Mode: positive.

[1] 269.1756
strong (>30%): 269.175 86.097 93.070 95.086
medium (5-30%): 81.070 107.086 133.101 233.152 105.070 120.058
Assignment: Fragments with one fitting formula: 133.101 C10H13+, 107.086 C8H11+, 105.070 C8H9+, 95.086 C7H11+, 93.070 C7H9+, 86.097 C5H12N+, 81.070 C6H9+. Often a marker: 86.097 (leucine or isoleucine immonium); isomers are possible. Retention 3.8 min.

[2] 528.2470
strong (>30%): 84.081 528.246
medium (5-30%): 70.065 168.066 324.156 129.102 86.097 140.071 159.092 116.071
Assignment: Fragments with one fitting formula: 159.092 C10H11N2+, 116.071 C5H10NO2+, 86.097 C5H12N+, 84.081 C5H10N+, 70.065 C4H8N+. Often a marker: 84.081 (lysine or pipecolate immonium), 70.065 (proline immonium); isomers are possible. Retention 3.8 min.

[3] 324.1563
strong (>30%): 177.103 [C10H13N2O+] 310.140 [C14H20N3O5+] 84.081 [C5H10N+] 292.129 [C14H18N3O4+]
medium (5-30%): 324.155 [C15H22N3O5+ (precursor)] 161.108 [C10H13N2+] 205.097 [C11H13N2O2+] 222.124 [C11H16N3O2+] 149.071 [C8H9N2O+] 204.113 [C11H14N3O+]
Assignment: Tentative composition C15H22N3O5+. Retention 3.8 min.

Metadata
Organism: Mus musculus
Acquired on: Q Exactive
Method: Q Exactive
Strain: C57BL/6J
Material: feces
Dataset: Hyperglycemic Gut Antibiotic Resilience
Tags: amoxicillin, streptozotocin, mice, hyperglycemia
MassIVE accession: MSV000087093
